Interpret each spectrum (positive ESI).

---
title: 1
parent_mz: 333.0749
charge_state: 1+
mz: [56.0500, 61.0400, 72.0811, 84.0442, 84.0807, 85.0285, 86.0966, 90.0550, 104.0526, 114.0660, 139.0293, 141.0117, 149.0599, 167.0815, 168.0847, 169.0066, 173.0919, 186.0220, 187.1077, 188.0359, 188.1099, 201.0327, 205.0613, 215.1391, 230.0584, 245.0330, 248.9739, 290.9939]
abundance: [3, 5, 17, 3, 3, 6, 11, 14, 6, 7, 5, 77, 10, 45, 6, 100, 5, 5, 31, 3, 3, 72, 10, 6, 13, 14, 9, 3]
ann: [null, null, "C4H10N+", null, null, "C4H5O2+", "C5H12N+", "C3H8NO2+", "C4H10NS+", null, null, "C5H5N2OS+", "C9H9O2+", "C8H11N2O2+", null, "C6H5N2O2S+", "C7H13N2O3+", "C7H8NO3S+", "C8H15N2O3+", null, null, "C7H9N2O3S+", "C10H9N2O3+", null, null, null, null, null]
-> [M+H]+ of C12H16N2O7S; a weak lead is COC(=O)Cc1cn(C2OC(CO)C(O)C2O)c(=S)[nH]c1=O or something close to it. Retention 0.9 min.
Structure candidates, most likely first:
  38% COC(=O)Cc1cn(C2OC(CO)C(O)C2O)c(=S)[nH]c1=O as [M+H]+
  7% COC(=O)Cc1cn(C2OC(CO)C(O)C2O)c(=O)[nH]c1=S as [M+H]+
  4% COC(=O)CSc1[nH]c(=O)cc[n+]1C1OC(CO)C(O)C1O as [M+H]+
  51% something else

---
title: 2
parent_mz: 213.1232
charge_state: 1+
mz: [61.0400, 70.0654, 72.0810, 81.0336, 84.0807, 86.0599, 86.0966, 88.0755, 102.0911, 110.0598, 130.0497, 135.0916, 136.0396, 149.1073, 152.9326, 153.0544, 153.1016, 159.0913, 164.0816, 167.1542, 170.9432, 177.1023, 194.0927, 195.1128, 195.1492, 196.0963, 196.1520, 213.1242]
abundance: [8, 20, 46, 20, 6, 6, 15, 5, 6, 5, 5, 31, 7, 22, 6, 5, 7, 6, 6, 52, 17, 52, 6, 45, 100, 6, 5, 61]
ann: [null, "C4H8N+", "C4H10N+", "C5H5O+", "C5H10N+", "C4H8NO+", "C5H12N+", "C4H10NO+", "C5H12NO+", "C6H8NO+", "C5H8NO3+ loss of C5H9N", "C8H11N2+ loss of C2H6O3", "C7H6NO2+ loss of C3H11NO", "C9H13N2+ loss of CH2O2 + H2O", null, "C8H9O3+ loss of C2H8N2", "C8H13N2O+ loss of C2H4O2", "C10H11N2+ loss of 3 H2O", null, null, null, "C10H13N2O+ loss of 2 H2O", null, "C10H15N2O2+ loss of H2O", null, "C10H14NO3+ loss of NH3", null, "C10H17N2O3+ precursor"]
-> Ion C10H17N2O3+, likely [M+H]+ of C10H16N2O3; structure open. Class: Diazines. Retention 0.8 min.

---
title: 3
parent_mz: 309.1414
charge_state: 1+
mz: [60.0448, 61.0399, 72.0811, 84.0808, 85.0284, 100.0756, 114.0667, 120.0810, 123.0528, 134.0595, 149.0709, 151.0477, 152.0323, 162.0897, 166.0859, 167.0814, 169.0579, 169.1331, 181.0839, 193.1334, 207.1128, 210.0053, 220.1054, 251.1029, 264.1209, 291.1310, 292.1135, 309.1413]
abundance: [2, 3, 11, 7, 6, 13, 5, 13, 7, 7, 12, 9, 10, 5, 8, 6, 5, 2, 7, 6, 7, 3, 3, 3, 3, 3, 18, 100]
ann: ["C2H6NO+", null, "C4H10N+", "C5H10N+", "C4H5O2+", "C5H10NO+", null, "C8H10N+", "C4H8N2NaO+", "C8H8NO+", "C8H9N2O+", "C5H8N2NaO2+", "C5H7NNaO3+", "C8H13NNaO+", "C9H12NO2+", "C8H11N2O2+", "C5H10N2NaO3+", "C9H17N2O+", "C8H14NaO3+", "C11H17N2O+", "C11H15N2O2+", null, null, null, "C12H19NNaO4+ loss of CH3NO", "C13H20N2NaO4+ loss of H2O", null, "C13H22N2NaO5+ precursor"]
-> Ion C13H22N2NaO5+, likely [M+Na]+ of C13H22N2O5; structure open. Retention 0.9 min.

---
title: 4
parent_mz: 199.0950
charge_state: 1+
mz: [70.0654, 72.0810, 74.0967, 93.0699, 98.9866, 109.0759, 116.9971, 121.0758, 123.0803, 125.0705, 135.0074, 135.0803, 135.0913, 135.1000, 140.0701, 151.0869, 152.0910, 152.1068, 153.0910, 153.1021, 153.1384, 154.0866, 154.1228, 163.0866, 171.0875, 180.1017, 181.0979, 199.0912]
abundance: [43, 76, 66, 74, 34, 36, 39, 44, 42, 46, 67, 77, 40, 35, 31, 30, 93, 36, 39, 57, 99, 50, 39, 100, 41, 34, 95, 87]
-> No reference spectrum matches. No confident formula. Precursor loses CH2O2 + H2O to 135.0803. Small ions: 171.0875 C6H11N4O2+, 154.0866 C8H12NO2+, 153.1021 C8H13N2O+, 151.0869 C8H11N2O+, 135.0913 C8H11N2+, 135.0803 C9H11O+, 123.0803 C8H11O+, 121.0758 C7H9N2+, 109.0759 C6H9N2+, 93.0699 C7H9+, 70.0654 C4H8N+. Retention 0.9 min.

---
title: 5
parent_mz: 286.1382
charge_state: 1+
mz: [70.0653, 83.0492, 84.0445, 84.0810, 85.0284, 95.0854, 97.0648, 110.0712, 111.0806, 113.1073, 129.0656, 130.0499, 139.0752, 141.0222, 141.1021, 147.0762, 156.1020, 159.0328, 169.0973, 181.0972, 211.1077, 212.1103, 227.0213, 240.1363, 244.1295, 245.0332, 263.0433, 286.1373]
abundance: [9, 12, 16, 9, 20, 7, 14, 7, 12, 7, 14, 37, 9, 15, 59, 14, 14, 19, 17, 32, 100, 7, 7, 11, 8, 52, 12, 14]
ann: ["C4H8N+", "C5H7O+", "C4H6NO+", "C5H10N+", "C4H5O2+", "C7H11+", "C6H9O+", "C5H8N3+", "C7H11O+", "C6H13N2+", "C5H9N2O2+", "C5H8NO3+", "C8H11O2+", null, "C7H13N2O+", "C5H11N2O3+", "C8H14NO2+", null, "C8H13N2O2+", "C9H13N2O2+", "C10H15N2O3+ loss of C2H5NO2", null, null, null, "C10H18N3O4+ loss of C2H2O", null, null, "C12H20N3O5+ precursor"]
-> Ion C12H20N3O5+, likely [M+H]+ of C12H19N3O5; structure open. Class: Carboxylic acids and derivatives. Retention 0.9 min.

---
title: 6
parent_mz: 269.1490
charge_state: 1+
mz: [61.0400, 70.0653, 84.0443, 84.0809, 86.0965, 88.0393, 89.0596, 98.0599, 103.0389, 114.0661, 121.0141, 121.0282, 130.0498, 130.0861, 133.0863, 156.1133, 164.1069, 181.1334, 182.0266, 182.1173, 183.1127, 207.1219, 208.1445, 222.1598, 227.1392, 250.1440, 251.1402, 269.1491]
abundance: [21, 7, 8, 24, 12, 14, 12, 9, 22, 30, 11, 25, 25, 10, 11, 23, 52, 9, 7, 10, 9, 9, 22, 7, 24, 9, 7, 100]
ann: [null, "C4H8N+", "C4H6NO+", "C5H10N+", "C5H12N+", "C3H6NO2+", "C4H9O2+", "C5H8NO+", "C4H7O3+", null, null, "C7H5O2+", "C5H8NO3+", "C6H12NO2+", "C6H13O3+", null, "C10H14NO+", "C10H17N2O+ loss of C3H4O3", null, "C10H16NO2+ loss of C3H5NO2", "C9H15N2O2+ loss of C4H6O2", null, null, null, "C11H19N2O3+ loss of C2H2O", null, null, "C13H21N2O4+ precursor"]
-> Ion C13H21N2O4+, likely [M+H]+ of C13H20N2O4; structure open. A better scan would help confirm this. Retention 0.9 min.

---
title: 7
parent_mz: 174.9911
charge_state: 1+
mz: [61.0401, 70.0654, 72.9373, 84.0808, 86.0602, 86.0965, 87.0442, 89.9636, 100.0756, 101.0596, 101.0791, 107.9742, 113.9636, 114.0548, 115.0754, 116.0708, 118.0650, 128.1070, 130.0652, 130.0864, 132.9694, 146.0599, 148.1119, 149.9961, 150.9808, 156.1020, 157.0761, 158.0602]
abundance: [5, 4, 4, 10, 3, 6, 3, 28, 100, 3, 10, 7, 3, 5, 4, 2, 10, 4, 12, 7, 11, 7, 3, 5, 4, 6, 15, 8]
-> Reads as inorganic or metal-containing ion. A better scan would help confirm this. Retention 0.8 min.

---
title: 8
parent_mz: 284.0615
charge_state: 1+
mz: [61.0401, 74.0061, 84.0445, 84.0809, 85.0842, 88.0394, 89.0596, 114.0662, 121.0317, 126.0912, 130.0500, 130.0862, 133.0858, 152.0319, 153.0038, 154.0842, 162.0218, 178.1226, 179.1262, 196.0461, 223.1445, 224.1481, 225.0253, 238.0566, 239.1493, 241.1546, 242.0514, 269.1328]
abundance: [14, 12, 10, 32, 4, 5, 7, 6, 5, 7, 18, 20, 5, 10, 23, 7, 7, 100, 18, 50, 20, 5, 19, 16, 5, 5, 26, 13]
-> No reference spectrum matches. No confident formula. Precursor loses C2H2O to 242.0514, CH2O2 to 238.0566. Small ions: 114.0662 C4H8N3O+, 84.0445 C4H6NO+. Retention 0.8 min.

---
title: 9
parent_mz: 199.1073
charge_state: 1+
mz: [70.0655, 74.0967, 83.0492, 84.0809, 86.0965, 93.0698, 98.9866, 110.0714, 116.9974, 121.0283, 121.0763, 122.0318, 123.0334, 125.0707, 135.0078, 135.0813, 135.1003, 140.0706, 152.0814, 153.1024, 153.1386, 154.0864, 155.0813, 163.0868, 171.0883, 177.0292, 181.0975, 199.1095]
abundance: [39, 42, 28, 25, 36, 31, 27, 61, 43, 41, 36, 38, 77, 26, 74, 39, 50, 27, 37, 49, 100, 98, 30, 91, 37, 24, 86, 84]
ann: ["C4H8N+", "C4H12N+", "C5H7O+", "C5H10N+", "C5H12N+", "C7H9+", null, null, null, "C7H5O2+ loss of C2H10N2O", "C7H9N2+ loss of C2H6O3", null, null, "C6H9N2O+ loss of C3H6O2", null, null, null, "C7H10NO2+ loss of C2H5NO", null, "C8H13N2O+ loss of CH2O2", null, "C8H12NO2+ loss of CH3NO", "C7H11N2O2+ loss of C2H4O", "C9H11N2O+ loss of 2 H2O", null, null, "C9H13N2O2+ loss of H2O", "C9H15N2O3+ precursor"]
-> Ion formula C9H15N2O3+; adduct and structure open. Retention 0.8 min.

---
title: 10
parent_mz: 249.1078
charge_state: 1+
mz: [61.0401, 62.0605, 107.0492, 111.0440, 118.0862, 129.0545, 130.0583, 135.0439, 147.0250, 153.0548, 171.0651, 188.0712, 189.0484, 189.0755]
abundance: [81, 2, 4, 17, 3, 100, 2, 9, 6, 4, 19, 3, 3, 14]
ann: [null, null, null, "C6H7O2+", null, "C6H9O3+", null, "C8H7O2+", null, null, "C8H11O4+ loss of CH6N2O2", null, null, "C8H13O5+ loss of CH4N2O"]
-> Ion C9H17N2O6+, likely [M+H]+ of C9H16N2O6; structure open. Retention 0.9 min.

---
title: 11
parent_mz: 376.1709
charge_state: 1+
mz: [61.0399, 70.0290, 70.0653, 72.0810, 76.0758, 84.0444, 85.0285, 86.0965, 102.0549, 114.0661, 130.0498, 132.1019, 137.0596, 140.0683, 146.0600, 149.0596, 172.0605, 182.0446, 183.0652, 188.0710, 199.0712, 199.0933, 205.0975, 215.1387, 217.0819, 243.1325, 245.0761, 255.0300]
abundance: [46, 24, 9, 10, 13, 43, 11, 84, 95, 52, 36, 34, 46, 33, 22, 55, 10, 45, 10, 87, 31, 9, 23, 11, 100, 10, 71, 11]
ann: [null, "C3H4NO+", "C4H8N+", "C4H10N+", "C3H10NO+", "C4H6NO+", "C4H5O2+", "C5H12N+", "C4H8NO2+", "C4H8N3O+", "C5H8NO3+", "C6H14NO2+", "C8H9O2+", null, "C9H8NO+", "C9H9O2+", "C7H10NO4+", "C8H8NO4+", "C9H11O4+", "C11H10NO2+", "C8H11N2O4+", "C5H15N2O6+", "C11H13N2O2+", "C10H19N2O3+", "C8H13N2O5+", null, "C9H13N2O6+", null]
-> [M+H]+ of C15H25N3O8; a weak lead is Leu-Asp-Glu, CC(C)CC(N)C(=O)NC(CC(=O)O)C(=O)NC(CCC(=O)O)C(=O)O or something close to it. Class: Polypeptides. Retention 0.9 min.

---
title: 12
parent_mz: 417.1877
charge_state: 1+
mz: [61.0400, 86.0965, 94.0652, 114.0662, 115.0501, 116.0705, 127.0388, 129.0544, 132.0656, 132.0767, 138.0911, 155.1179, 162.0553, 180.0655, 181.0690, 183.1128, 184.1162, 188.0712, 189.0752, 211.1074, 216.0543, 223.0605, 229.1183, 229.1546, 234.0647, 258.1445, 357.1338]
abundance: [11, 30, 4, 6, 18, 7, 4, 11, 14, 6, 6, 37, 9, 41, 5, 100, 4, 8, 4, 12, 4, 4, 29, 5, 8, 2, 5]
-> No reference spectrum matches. Tentative formulas, best first: C19H25N6O5+ 0.10. Small ions: 155.1179 C8H15N2O+, 138.0911 C8H12NO+, 132.0656 C5H10NO3+, 129.0544 C6H9O3+, 116.0705 C5H10NO2+, 115.0501 C4H7N2O2+, 114.0662 C4H8N3O+, 86.0965 C5H12N+. Retention 0.9 min.

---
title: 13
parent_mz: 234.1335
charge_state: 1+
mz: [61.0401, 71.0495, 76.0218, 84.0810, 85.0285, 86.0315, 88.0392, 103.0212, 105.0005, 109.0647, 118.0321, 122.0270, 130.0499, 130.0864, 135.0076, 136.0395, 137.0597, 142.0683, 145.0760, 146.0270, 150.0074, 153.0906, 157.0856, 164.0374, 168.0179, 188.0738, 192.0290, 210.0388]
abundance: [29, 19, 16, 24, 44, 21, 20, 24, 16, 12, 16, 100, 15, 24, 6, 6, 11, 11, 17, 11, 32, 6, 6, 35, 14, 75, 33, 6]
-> Ion formula C10H20NO5+; adduct and structure open. A better scan would help confirm this. Some main peaks are unassigned, so the spectrum may be mixed. Retention 0.8 min.

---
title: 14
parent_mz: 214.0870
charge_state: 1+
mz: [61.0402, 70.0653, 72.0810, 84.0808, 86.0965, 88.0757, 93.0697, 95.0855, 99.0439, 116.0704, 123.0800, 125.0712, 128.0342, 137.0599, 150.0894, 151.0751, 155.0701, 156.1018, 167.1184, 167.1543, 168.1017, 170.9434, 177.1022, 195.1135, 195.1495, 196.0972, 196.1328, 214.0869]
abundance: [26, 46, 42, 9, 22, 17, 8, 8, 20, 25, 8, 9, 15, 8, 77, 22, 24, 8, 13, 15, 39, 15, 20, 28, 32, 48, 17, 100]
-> Ion formula C8H17NNaO2S+; adduct and structure open. Another ion of the same compound would help confirm this. Retention 0.9 min.

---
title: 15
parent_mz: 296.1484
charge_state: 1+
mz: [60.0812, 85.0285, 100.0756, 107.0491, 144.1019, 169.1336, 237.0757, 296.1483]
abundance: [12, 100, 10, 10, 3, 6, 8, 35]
ann: ["C3H10N+", "C4H5O2+", "C5H10NO+", "C7H7O+", null, null, "C12H13O5+ loss of C3H9N", "C15H22NO5+ precursor"]
-> Ion C15H22NO5+, likely [M+H]+ of C15H21NO5; structure open. Retention 0.9 min.
Structure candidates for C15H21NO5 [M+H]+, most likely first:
  26% 4-hydroxyphenylacetoylcarnitine, C[N+](C)(C)CC(CC(=O)[O-])OC(=O)Cc1ccc(O)cc1
  74% something else

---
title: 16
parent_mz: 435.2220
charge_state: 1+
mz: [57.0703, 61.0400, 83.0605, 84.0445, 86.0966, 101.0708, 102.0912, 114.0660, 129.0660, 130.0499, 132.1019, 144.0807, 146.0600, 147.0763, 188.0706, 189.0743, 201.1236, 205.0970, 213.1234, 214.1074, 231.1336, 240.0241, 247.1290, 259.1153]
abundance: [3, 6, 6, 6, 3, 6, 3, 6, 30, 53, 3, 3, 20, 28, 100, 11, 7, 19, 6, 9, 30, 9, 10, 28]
ann: [null, null, "C4H7N2+", "C4H6NO+", null, "C4H9N2O+", null, "C4H8N3O+", "C5H9N2O2+", "C5H8NO3+", null, null, "C9H8NO+", "C5H11N2O3+", "C11H10NO2+", null, "C9H17N2O3+", "C11H13N2O2+", "C10H17N2O3+", "C10H16NO4+", "C10H19N2O4+", "C8H6N3O6+", "C10H19N2O5+", "C10H17N3O5+•"]
-> Ion formula probably C21H31N4O6+. Retention 0.8 min.

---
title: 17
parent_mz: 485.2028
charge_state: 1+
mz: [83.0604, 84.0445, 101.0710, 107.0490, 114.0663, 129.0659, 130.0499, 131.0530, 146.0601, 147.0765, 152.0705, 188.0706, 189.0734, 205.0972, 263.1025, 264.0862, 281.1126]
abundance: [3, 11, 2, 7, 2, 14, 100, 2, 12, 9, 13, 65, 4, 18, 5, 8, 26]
ann: [null, "C4H6NO+", null, "C7H7O+", null, "C5H9N2O2+", "C5H8NO3+", null, "C9H8NO+", "C5H11N2O3+", "C8H10NO2+", "C11H10NO2+", null, "C11H13N2O2+", "C13H15N2O4+", "C13H14NO5+", "C13H17N2O5+"]
-> Ion C24H29N4O7+, likely [M+H]+ of C24H28N4O7; structure open. Class: Carboxylic acids and derivatives. Retention 0.8 min.

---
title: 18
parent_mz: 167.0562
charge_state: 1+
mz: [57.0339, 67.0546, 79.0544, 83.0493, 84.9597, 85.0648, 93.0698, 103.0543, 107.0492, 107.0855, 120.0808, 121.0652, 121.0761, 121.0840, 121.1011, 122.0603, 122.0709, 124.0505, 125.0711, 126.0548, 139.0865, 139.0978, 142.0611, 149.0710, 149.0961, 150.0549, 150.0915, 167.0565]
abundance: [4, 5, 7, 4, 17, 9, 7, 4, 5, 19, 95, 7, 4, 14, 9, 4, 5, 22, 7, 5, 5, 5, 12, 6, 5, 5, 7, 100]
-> Ion C6H7N4O2+, likely [M+H]+ of C6H6N4O2; structure open. Some main peaks are unassigned, so the spectrum may be mixed. Retention 0.9 min.

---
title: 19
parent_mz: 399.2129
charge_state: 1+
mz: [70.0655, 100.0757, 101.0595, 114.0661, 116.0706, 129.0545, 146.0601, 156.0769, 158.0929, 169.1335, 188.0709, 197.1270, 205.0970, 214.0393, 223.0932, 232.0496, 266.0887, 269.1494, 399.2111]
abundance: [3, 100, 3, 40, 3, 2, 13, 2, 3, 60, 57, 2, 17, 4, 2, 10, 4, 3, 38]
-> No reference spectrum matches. No confident formula. Small ions: 169.1335 C9H17N2O+, 114.0661 C4H8N3O+, 100.0757 C5H10NO+. Retention 0.8 min.

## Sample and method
Source: Homo sapiens
Instrument: Q Exactive
Material: urine
Method: C18 RP-UHPLC, positive mode, Q Exactive
Data set: IIN - Seed Urine Data
Tags: Urine, Diabetes, Human
MassIVE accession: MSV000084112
